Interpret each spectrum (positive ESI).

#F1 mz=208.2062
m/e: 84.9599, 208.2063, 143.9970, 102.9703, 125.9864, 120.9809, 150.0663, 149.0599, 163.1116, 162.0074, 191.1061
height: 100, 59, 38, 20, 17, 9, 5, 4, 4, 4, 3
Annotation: Best ion formula, uncertain: C14H26N+. Another ion of the same compound would help confirm this. Much of the strong signal is not assigned to this ion. Retention 2.6 min.

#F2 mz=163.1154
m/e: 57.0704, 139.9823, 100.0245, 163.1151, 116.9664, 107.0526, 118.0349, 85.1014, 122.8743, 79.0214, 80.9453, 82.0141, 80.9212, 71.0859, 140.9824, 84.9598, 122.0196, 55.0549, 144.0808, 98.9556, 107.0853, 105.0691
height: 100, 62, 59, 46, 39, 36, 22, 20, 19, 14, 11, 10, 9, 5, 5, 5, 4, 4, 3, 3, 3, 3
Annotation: Best ion formula, uncertain: C8H19OS+. Retention 2.6 min.

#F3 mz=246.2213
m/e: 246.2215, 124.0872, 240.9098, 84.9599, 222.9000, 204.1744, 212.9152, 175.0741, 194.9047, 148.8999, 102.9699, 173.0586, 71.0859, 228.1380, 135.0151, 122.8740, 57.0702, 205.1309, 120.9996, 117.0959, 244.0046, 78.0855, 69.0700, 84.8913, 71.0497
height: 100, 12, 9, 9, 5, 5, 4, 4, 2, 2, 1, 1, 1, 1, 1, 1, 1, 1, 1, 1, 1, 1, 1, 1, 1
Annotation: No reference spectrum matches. Formula: undetermined. Precursor loses C3H6 to 204.1744. Small ions: 71.0859 C5H11+, 69.0700 C5H9+, 57.0702 C4H9+. Retention 2.6 min.

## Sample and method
Source given for the study: environmental samples
Acquired on: Q Exactive
Preparation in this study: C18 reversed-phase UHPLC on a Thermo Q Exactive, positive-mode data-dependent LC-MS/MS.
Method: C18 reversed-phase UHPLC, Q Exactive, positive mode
Dataset: EMP 500 Metabolomics
Keywords: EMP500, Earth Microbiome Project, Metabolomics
